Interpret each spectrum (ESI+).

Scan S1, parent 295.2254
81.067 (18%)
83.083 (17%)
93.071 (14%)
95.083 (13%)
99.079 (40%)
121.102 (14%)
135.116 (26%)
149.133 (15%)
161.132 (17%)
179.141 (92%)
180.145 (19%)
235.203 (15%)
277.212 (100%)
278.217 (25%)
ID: Ion formula C18H31O3+; adduct and structure open. This scan alone may not settle the call. Retention 6.1 min.

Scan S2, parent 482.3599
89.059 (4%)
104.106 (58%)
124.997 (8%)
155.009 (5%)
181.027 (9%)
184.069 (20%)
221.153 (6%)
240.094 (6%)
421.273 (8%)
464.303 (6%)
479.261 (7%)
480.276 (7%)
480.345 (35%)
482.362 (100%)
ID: Ion formula C24H53NO6P+; adduct and structure open. This scan alone may not settle the call. Retention 6.1 min.

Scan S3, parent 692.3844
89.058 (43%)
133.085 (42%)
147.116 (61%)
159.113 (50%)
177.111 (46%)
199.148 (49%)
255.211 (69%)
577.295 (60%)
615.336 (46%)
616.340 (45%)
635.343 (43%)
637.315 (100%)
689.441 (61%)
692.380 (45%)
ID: Best ion formula, uncertain: C33H58NO14+. This scan alone may not settle the call. Retention 6.1 min.

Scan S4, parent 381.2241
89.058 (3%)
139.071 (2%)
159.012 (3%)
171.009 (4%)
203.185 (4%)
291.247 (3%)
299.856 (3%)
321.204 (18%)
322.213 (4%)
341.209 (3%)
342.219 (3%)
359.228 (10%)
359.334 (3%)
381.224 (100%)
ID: Best ion formula, uncertain: C19H34NaO6+. Retention 6.1 min.

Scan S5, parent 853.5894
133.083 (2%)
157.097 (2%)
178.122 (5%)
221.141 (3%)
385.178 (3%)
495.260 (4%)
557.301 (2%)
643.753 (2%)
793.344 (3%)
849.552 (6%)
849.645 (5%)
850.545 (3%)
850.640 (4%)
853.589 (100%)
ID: Best ion formula, uncertain: C42H86NaO15+. Another ion of the same compound would help confirm this. Retention 6.1 min.

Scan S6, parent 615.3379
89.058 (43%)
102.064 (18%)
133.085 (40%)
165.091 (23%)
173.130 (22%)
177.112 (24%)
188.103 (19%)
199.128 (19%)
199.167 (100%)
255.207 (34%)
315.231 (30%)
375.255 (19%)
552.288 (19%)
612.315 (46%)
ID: Best ion formula, uncertain: C31H51O12+. This scan alone may not settle the call. Retention 6.1 min.

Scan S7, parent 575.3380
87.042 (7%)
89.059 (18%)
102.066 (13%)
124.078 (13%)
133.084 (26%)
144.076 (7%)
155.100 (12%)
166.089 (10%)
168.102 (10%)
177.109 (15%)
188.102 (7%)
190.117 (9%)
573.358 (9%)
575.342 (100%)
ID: Fragments with one fitting formula: 144.076 C5H10N3O2+, 102.066 C3H8N3O+, 89.059 C4H9O2+. Retention 6.2 min.

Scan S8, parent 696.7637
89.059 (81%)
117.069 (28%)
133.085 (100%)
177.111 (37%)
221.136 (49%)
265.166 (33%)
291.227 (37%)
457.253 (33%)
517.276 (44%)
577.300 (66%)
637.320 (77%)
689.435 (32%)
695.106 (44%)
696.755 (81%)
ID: Fragments with one fitting formula: 117.069 C9H9+, 89.059 C4H9O2+. Retention 6.2 min.

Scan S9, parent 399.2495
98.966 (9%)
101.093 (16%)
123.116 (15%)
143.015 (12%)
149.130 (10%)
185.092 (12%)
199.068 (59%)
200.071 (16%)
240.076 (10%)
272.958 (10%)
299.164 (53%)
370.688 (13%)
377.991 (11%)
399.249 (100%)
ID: Ion formula C18H40O7P+; adduct and structure open. This scan alone may not settle the call. Retention 6.2 min.

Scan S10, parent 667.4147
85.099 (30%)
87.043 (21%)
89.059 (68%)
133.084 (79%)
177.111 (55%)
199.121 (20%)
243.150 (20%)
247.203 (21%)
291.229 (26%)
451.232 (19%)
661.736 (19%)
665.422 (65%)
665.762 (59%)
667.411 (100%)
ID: Fragments with one fitting formula: 89.059 C4H9O2+, 87.043 C4H7O2+. Retention 6.2 min.

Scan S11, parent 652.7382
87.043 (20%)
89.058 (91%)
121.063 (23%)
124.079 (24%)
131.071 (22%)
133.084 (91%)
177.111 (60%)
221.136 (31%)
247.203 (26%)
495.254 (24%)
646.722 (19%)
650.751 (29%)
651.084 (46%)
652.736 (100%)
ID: Fragments with one fitting formula: 131.071 C6H11O3+, 87.043 C4H7O2+. Retention 6.2 min.

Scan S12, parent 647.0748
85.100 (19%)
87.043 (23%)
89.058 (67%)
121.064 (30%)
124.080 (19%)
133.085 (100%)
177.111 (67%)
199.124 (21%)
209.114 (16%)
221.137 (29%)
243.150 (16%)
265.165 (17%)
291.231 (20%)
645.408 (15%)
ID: Fragments with one fitting formula: 85.100 C6H13+. Retention 6.2 min.

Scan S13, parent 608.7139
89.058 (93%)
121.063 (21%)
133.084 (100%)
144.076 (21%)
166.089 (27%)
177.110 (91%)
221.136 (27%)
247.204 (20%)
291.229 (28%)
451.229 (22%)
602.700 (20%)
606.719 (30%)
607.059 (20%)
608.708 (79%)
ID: Fragments with one fitting formula: 144.076 C5H10N3O2+. Retention 6.2 min.

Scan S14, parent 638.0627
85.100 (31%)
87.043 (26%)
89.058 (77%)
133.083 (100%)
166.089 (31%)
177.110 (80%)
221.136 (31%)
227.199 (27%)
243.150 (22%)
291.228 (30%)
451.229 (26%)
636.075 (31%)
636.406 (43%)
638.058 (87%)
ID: Fragments with one fitting formula: 87.043 C4H7O2+. Retention 6.2 min.

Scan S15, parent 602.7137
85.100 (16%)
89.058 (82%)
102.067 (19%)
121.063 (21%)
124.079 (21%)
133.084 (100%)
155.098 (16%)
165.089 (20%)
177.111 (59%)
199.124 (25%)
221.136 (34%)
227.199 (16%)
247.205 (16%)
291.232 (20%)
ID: Fragments with one fitting formula: 85.100 C6H13+. Retention 6.2 min.

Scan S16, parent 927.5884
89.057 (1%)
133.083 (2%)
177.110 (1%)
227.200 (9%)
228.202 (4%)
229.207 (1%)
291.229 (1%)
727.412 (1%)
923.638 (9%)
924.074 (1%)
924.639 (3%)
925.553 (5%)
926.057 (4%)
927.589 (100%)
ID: Best ion formula, uncertain: C44H88NaO18+. This scan alone may not settle the call. Retention 6.2 min.

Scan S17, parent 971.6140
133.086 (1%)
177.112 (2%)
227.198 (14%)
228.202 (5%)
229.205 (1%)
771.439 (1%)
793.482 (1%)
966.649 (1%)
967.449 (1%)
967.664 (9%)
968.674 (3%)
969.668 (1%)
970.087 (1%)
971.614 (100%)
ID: Best ion formula, uncertain: C46H92NaO19+. Another ion of the same compound would help confirm this. Retention 6.2 min.

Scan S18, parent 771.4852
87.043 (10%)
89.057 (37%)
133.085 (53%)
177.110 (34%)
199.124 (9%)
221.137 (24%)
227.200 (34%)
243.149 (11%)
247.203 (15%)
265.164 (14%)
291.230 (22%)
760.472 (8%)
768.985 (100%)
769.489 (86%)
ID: Best ion formula, uncertain: C39H72NaO13+. This scan alone may not settle the call. Retention 6.2 min.

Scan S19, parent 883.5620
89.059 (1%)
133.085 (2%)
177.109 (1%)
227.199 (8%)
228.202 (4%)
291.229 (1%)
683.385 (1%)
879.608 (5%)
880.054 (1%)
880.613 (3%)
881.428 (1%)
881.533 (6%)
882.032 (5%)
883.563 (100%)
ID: Tentatively CCCCCCCCCCCC(=O)OCCOCCOCCOCCOCCOCCOCCOCCOCCOCCOCCOCCOCCOCCOCCO or a related isomer (C42H84O17, [M+Na]+). Retention 6.2 min.

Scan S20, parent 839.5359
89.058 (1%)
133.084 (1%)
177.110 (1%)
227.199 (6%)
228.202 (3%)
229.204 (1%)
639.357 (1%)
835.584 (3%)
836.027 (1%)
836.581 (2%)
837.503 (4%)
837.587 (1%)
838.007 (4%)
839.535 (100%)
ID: Tentatively CCCCCCCCCCCC(=O)OCCOCCOCCOCCOCCOCCOCCOCCOCCOCCOCCOCCOCCOCCO or a related isomer (C40H80O16, [M+Na]+). Retention 6.3 min.

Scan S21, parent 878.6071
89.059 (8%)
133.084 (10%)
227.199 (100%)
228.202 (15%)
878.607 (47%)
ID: Likely CCCCCCCCCCCC(=O)OCCOCCOCCOCCOCCOCCOCCOCCOCCOCCOCCOCCOCCOCCOCCO or a close isomer (C42H84O17, [M+NH4]+). Likely class: Fatty Acyls. Retention 6.3 min.
Fragment ions: 89.059 = C4H9O2+; 227.199 = C14H27O2+; 878.607 = precursor
Candidates for C42H84O17 [M+NH4]+, with the chance of each: CCCCCCCCCCCC(=O)OCCOCCOCCOCCOCCOCCOCCOCCOCCOCCOCCOCCOCCOCCOCCO (76%); something else (24%)

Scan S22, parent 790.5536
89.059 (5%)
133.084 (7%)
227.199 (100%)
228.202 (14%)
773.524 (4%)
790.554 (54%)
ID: Likely CCCCCCCCCCCC(=O)OCCOCCOCCOCCOCCOCCOCCOCCOCCOCCOCCOCCOCCO or a close isomer (C38H76O15, [M+NH4]+). Likely class: Fatty Acyls. Retention 6.3 min.
Fragment ions: 89.059 = C4H9O2+; 227.199 = C14H27O2+; 773.524 = C38H77O15+ (NH3 lost); 790.554 = precursor
Candidates for C38H76O15 [M+NH4]+, with the chance of each: CCCCCCCCCCCC(=O)OCCOCCOCCOCCOCCOCCOCCOCCOCCOCCOCCOCCOCCO (74%); something else (26%)

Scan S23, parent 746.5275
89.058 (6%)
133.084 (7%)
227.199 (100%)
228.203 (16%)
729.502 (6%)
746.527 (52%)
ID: Likely CCCCCCCCCCCC(=O)OCCOCCOCCOCCOCCOCCOCCOCCOCCOCCOCCOCCO or a close isomer (C36H72O14, [M+NH4]+). Likely class: Fatty Acyls. Retention 6.3 min.
Fragment ions: 227.199 = C14H27O2+; 729.502 = C36H73O14+ (NH3 lost); 746.527 = precursor
Candidates for C36H72O14 [M+NH4]+, with the chance of each: CCCCCCCCCCCC(=O)OCCOCCOCCOCCOCCOCCOCCOCCOCCOCCOCCOCCO (72%); something else (28%)

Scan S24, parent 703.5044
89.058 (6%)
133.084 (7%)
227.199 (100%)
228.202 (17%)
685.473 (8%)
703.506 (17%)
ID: Best ion formula, uncertain: C34H72NO13+. The selected precursor is its M+1 isotope peak. Retention 6.3 min.

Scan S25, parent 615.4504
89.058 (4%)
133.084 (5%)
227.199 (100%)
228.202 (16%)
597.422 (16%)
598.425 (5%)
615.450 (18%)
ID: Formula candidates: C35H59N4O5+, score 0.09. Retention 6.3 min.

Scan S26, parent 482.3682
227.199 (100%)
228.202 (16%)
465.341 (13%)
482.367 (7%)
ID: Likely CCCCCCCCCCCC(=O)OCCOCCOCCOCCOCCOCCO or a close isomer (C24H48O8, [M+NH4]+). Likely class: Fatty Acyls. Retention 6.4 min.
Fragment ions: 227.199 = C14H27O2+; 465.341 = C24H49O8+ (NH3 lost); 482.367 = precursor
Candidates for C24H48O8 [M+NH4]+, with the chance of each: CCCCCCCCCCCC(=O)OCCOCCOCCOCCOCCOCCO (77%); something else (23%)

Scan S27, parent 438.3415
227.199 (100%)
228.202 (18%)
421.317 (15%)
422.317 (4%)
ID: Best ion formula, uncertain: C22H48NO7+. This spectrum alone may not be enough to confirm it. Retention 6.4 min.

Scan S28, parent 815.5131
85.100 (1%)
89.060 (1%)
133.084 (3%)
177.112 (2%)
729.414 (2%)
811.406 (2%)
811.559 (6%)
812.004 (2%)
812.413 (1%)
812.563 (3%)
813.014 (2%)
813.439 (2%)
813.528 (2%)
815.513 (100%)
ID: Best ion formula, uncertain: C41H76NaO14+. Another ion of the same compound would help confirm this. Retention 6.4 min.

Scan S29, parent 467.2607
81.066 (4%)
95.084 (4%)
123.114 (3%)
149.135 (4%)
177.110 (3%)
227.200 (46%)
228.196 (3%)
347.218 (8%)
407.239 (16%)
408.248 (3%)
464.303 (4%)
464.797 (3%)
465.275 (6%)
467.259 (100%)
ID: Likely formula C23H40O8 ([M+Na]+, ion C23H40NaO8+). Retention 6.4 min.
Fragment ions: 95.084 = C7H11+; 227.200 = C14H27O2+; 347.218 = C19H32NaO4+ (C4H8O4 lost); 407.239 = C21H36NaO6+ (C2H4O2 lost); 467.259 = precursor

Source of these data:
Sample origin: Homo sapiens
MS platform: maXis
Preparation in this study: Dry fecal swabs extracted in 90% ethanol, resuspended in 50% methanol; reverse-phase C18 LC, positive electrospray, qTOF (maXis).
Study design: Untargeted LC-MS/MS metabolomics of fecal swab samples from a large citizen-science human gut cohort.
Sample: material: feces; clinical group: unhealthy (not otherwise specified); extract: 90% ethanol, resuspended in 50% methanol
Study: AmericanGut3K dataset
Accession: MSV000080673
